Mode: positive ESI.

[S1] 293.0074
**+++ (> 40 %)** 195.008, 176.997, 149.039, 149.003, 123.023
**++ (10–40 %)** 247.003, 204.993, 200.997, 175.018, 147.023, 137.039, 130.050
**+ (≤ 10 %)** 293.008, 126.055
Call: Neutral losses: CH2O2 to 247.003. Small ions: 130.050 C5H8NO3+, 126.055 C6H8NO2+. Eluted at 151 s.

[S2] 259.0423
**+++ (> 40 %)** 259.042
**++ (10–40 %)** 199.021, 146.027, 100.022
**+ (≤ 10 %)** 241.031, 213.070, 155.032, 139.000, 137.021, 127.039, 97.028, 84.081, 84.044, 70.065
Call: Ion C8H12NaO8+, likely [M+Na]+ of C8H12O8; structure open. Eluted at 119 s.

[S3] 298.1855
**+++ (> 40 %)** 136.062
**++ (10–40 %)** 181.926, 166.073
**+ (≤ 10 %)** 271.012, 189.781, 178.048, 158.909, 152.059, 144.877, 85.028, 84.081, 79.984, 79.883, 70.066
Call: Small ions: 136.062 C5H6N5+, 85.028 C4H5O2+. Eluted at 157 s.

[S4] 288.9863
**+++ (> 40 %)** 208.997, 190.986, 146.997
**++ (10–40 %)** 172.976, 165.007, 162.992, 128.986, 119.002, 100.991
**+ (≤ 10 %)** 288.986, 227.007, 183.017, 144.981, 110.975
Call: Likely metal adduct ion. Confidence 0.66. Eluted at 155 s.

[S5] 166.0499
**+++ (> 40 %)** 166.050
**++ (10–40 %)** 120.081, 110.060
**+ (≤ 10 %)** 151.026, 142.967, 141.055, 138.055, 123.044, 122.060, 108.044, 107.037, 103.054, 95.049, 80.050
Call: Ion C8H8NO3+, likely [M+H]+ of C8H7NO3; structure open. Confidence 0.88. Eluted at 139 s.
Chance of each structure for C8H7NO3 [M+H]+: Coixol, COc1ccc2nc(O)oc2c1 0.23; 5-methoxy-3H-1,3-benzoxazol-2-one, COc1ccc2oc(=O)[nH]c2c1 0.11; none of these 0.66
Peaks: 80.050 C5H6N+ (C3H2O3 lost); 95.049 C6H7O+ (C2HNO2 lost); 107.037 C6H5NO+•; 108.044 C6H6NO+ (C2H2O2 lost); 110.060 C6H8NO+ (C2O2 lost); 122.060 C7H8NO+ (CO2 lost); 123.044 C7H7O2+ (HNCO lost); 138.055 C7H8NO2+ (CO lost); 151.026 C7H5NO3+•; 166.050 precursor

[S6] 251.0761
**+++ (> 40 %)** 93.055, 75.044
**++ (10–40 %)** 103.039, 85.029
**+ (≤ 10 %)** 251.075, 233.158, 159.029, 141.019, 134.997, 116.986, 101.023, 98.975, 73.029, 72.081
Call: Ion formula probably C9H15O8+. Confidence 0.76. Eluted at 125 s.
Chance of each structure for C9H14O8 [M+H]+: O=C1OC(C(O)CO)C(OCC(O)CO)=C1O 0.19; O=C1OC(C(O)CO)C(O)=C1OCC(O)CO 0.12; O=C1OC(C(CO)OCC(O)CO)C(O)=C1O 0.05; none of these 0.64
Peaks: 73.029 C3H5O2+; 75.044 C3H7O2+; 85.029 C4H5O2+; 93.055 C3H9O3+; 101.023 C4H5O3+; 103.039 C4H7O3+; 251.075 precursor

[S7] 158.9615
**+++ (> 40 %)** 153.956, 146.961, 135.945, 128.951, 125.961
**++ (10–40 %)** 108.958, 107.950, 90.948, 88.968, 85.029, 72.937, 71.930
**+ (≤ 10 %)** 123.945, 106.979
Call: Likely inorganic or metal-containing ion. Confidence 0.80. Eluted at 122 s.

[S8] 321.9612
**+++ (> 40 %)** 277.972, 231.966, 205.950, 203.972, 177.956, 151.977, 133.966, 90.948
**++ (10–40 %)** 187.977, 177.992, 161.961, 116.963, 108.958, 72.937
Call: Likely inorganic or metal-containing ion. Confidence 0.80. Eluted at 151 s.

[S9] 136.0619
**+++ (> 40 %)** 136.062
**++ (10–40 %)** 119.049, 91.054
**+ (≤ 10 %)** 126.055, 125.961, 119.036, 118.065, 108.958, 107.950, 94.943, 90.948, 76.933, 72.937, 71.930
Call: Ion formula C5H6N5+; adduct and structure open. Eluted at 125 s.

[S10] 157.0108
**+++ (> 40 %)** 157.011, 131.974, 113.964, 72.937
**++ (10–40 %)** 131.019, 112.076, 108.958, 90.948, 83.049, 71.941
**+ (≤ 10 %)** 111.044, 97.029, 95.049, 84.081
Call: Likely inorganic or metal-containing ion. Confidence 0.80. Eluted at 149 s.

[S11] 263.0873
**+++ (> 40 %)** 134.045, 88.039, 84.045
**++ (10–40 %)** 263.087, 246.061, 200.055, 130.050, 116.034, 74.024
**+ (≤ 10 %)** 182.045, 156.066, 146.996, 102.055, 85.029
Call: [M+H]+ of C9H14N2O7; best candidate, uncertain: Glutamylaspartate, NC(CCC(=O)NC(CC(=O)O)C(=O)O)C(=O)O. Likely class: Carboxylic acids and derivatives. Confidence 0.67. Eluted at 124 s.
Chance of each structure for C9H14N2O7 [M+H]+: Glutamylaspartate, NC(CCC(=O)NC(CC(=O)O)C(=O)O)C(=O)O 0.67; none of these 0.33
Peaks: 74.024 C2H4NO2+; 84.045 C4H6NO+; 88.039 C3H6NO2+; 116.034 C4H6NO3+; 130.050 C5H8NO3+; 134.045 C4H8NO4+; 182.045 C8H8NO4+ (CH7NO3 lost); 200.055 C8H10NO5+ (CH5NO2 lost); 246.061 C9H12NO7+ (NH3 lost); 263.087 precursor

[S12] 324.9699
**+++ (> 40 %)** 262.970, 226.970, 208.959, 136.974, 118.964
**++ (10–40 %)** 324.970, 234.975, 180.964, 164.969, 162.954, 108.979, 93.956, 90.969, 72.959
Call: Likely inorganic or metal-containing ion. Confidence 0.80. Eluted at 152 s.

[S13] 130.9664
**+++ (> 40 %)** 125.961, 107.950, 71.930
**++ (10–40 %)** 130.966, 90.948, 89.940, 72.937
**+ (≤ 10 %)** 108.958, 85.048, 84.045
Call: Likely inorganic or metal-containing ion. Confidence 0.80. Eluted at 141 s.

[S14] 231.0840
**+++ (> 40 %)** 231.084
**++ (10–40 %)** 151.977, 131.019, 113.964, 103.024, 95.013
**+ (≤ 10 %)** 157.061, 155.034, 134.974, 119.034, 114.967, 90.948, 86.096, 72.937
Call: Small ions: 157.061 C6H9N2O3+. Eluted at 155 s.

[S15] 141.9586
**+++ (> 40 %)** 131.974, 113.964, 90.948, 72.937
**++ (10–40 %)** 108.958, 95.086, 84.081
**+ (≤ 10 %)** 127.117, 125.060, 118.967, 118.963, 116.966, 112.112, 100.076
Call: Likely inorganic or metal-containing ion. Confidence 0.80. Eluted at 142 s.

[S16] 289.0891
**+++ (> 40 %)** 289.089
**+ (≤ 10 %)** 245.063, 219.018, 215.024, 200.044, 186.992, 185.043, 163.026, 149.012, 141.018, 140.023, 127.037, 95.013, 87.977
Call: Neutral losses: C6H10O5 to 127.037. Small ions: 95.013 C5H3O2+. Eluted at 129 s.

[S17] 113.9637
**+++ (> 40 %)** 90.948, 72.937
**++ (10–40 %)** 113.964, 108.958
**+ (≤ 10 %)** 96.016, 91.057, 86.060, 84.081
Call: Reads as iron adduct ion (FeC2H4NO+). Confidence 0.97. Eluted at 141 s.

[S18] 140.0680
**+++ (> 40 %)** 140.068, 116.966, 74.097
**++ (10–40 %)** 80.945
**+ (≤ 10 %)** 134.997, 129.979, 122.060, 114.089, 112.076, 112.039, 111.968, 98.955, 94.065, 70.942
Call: No confident match or formula. Eluted at 141 s.

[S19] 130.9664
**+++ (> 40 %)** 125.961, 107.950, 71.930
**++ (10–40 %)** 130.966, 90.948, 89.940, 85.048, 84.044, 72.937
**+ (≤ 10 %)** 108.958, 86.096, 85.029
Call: Likely inorganic or metal-containing ion. Confidence 0.80. Eluted at 114 s.

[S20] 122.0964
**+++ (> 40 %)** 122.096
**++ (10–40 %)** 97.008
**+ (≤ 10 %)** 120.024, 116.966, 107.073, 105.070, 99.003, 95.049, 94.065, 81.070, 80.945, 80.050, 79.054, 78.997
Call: Ion formula C8H12N+; adduct and structure open. Eluted at 142 s.

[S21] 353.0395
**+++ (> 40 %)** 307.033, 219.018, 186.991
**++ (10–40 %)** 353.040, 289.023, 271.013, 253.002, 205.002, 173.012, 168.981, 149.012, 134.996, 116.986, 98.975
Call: Likely metal adduct ion. Confidence 0.88. Eluted at 129 s.

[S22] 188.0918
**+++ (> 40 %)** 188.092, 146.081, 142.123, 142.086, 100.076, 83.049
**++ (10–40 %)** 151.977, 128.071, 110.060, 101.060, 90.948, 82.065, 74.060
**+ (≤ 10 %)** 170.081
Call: Ion C8H14NO4+, likely [M+H]+ of C8H13NO4; structure open. Confidence 0.81. Eluted at 152 s.
Peaks: 74.060 C3H8NO+; 82.065 C5H8N+; 83.049 C5H7O+; 100.076 C5H10NO+ (C3H4O3 lost); 101.060 C5H9O2+ (C3H5NO2 lost); 110.060 C6H8NO+ (C2H6O3 lost); 128.071 C6H10NO2+ (C2H4O2 lost); 142.086 C7H12NO2+ (CH2O2 lost); 146.081 C6H12NO3+ (C2H2O lost); 170.081 C8H12NO3+ (H2O lost); 188.092 precursor

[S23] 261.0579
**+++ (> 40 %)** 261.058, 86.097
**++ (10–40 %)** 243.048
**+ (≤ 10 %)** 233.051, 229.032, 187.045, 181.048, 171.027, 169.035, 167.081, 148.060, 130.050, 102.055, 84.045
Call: Neutral losses: H2O to 243.048. Small ions: 130.050 C5H8NO3+, 84.045 C4H6NO+. Eluted at 115 s.

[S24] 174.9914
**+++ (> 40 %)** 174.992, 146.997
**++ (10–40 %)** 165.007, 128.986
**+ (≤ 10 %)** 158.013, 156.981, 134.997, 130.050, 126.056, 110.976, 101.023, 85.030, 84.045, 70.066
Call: Likely metal adduct ion. Confidence 0.71. Eluted at 146 s.

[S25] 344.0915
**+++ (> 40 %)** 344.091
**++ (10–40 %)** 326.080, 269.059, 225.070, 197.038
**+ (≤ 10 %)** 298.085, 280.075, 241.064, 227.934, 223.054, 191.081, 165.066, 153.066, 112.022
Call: Ion C13H18N3O6S+, likely [M+H]+ of C13H17N3O6S; structure open. Confidence 0.72. Eluted at 158 s.
Peaks: 112.022 C5H6NS+; 153.066 C7H9N2O2+; 165.066 C8H9N2O2+; 191.081 C10H11N2O2+; 197.038 C8H9N2O2S+; 223.054 C10H11N2O2S+; 225.070 C10H13N2O2S+; 241.064 C10H13N2O3S+; 269.059 C11H13N2O4S+ (C2H5NO2 lost); 280.075 C12H14N3O3S+ (CH2O2 + H2O lost); 298.085 C12H16N3O4S+ (CH2O2 lost); 326.080 C13H16N3O5S+ (H2O lost); 344.091 precursor

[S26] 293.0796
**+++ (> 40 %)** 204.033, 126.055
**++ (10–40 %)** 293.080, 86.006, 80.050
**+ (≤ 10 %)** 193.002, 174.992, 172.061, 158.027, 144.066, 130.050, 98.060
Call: Ion C10H17N2O6S+, likely [M+H]+ of C10H16N2O6S; structure open. Confidence 0.79. Eluted at 145 s.
Chance of each structure for C10H16N2O6S [M+H]+: NC(CSC1CC(C(=O)O)NC(C(=O)O)C1)C(=O)O (in silico) 0.16; NC(CSC1CC(C(=O)O)NCC1C(=O)O)C(=O)O (in silico) 0.04; none of these 0.80
Peaks: 80.050 C5H6N+; 86.006 C3H4NS+; 98.060 C5H8NO+; 126.055 C6H8NO2+; 144.066 C6H10NO3+; 158.027 C6H8NO2S+; 204.033 C7H10NO4S+ (C3H7NO2 lost); 293.080 precursor

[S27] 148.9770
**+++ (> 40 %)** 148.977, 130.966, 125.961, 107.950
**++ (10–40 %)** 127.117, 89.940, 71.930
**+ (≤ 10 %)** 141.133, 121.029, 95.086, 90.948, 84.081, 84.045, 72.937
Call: Reads as iron adduct ion (FeC2H7NO3+). Confidence 0.97. Eluted at 140 s.

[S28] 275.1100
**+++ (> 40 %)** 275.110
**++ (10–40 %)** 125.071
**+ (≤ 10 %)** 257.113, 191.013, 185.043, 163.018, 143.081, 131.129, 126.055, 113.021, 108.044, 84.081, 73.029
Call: Small ions: 131.129 C5H15N4+, 126.055 C6H8NO2+, 125.071 C6H9N2O+, 108.044 C6H6NO+, 84.081 C5H10N+, 73.029 C3H5O2+. Tentative formulas, best first: C8H15N6O5+ 0.36. Eluted at 127 s.

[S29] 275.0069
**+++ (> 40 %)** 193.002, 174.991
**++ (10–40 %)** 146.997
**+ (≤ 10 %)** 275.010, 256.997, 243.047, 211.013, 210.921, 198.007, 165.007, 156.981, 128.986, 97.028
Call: Likely metal adduct ion. Confidence 0.89. Eluted at 147 s.

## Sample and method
Organism: Solanum lycopersicum
Instrument: Q Exactive
Method: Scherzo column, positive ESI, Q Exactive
Extract: methanol-water (1:1)
Material: Seedling
Time: 1 days post planting
Dataset: Tomato Endophyte Positive Mode
Keywords: Tomato, Endophyte
